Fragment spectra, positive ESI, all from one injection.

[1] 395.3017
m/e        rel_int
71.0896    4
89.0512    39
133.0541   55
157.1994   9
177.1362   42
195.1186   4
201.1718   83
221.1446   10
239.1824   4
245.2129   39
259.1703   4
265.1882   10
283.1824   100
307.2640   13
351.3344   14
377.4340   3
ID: The ion is C20H43O7+. This scan alone may not settle the call. Much of the strong signal is not assigned to this ion. tR 4.7 min.

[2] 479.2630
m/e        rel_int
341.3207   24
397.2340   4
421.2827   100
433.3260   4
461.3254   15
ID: The ion is C24H40NaO8+. Another ion of the same compound would help confirm this. Much of the strong signal is not assigned to this ion. tR 4.8 min.

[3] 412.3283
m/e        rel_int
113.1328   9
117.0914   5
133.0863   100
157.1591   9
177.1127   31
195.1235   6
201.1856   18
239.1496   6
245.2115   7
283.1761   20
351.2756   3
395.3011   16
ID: Tentatively CCCCCCCCOCCOCCOCCOCCOCCOCCO (C20H42O7, [M+NH4]+). Estimated probability 0.54. tR 4.8 min.
Chance of each structure for C20H42O7 [M+NH4]+: CCCCCCCCOCCOCCOCCOCCOCCOCCO 0.54; something else 0.46
Assigned peaks: 395.3011 C20H43O7+ loss of NH3; 283.1761 C12H27O7+ loss of C8H19N; 239.1496 C10H23O6+ loss of C10H23NO; 201.1856 C12H25O2+; 195.1235 C8H19O5+; 177.1127 C8H17O4+; 157.1591 C10H21O+; 133.0863 C6H13O3+; 117.0914 C6H13O2+; 113.1328 C8H17+

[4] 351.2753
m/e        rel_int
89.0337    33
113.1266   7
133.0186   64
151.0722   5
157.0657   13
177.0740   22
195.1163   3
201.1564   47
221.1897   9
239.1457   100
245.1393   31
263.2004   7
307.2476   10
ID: Ion formula probably C18H39O6+. Much of the strong signal is not assigned to this ion. tR 4.8 min.

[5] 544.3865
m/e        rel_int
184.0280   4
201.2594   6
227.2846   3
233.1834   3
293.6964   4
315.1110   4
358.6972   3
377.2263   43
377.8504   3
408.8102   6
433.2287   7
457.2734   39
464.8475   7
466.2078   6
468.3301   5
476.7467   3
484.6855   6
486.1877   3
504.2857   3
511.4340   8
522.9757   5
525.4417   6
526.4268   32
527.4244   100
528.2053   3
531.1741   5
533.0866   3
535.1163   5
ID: Ion formula probably C29H54NO8+. This scan alone may not settle the call. Much of the strong signal is not assigned to this ion. tR 4.9 min.

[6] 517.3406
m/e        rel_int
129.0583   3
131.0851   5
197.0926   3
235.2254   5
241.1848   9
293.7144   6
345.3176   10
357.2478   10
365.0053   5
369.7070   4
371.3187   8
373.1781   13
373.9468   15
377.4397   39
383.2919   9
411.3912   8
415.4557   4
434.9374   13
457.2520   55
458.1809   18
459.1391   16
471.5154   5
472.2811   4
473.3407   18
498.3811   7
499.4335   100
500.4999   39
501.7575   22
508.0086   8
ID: Ion formula probably C28H45N4O5+. This scan alone may not settle the call. Much of the strong signal is not assigned to this ion. tR 4.9 min.

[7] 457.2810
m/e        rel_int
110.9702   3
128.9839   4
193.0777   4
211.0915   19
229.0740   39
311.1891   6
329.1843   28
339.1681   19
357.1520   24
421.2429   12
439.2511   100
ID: Ion formula probably C24H41O8+. This scan alone may not settle the call. Much of the strong signal is not assigned to this ion. tR 4.9 min.

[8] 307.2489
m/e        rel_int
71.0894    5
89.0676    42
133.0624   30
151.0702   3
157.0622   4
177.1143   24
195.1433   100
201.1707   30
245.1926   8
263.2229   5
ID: The ion is C16H35O5+. This scan alone may not settle the call. Much of the strong signal is not assigned to this ion. tR 4.9 min.

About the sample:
Species: Homo sapiens
MS platform: LTQ Orbitrap Velos
Preparation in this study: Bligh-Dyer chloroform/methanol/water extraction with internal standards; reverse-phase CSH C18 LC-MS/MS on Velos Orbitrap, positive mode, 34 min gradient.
Strain: HEK293T
Treatment: viral protein NSP5 C145A mutant plasmid
Time: 48 h
Material: cells
Dataset: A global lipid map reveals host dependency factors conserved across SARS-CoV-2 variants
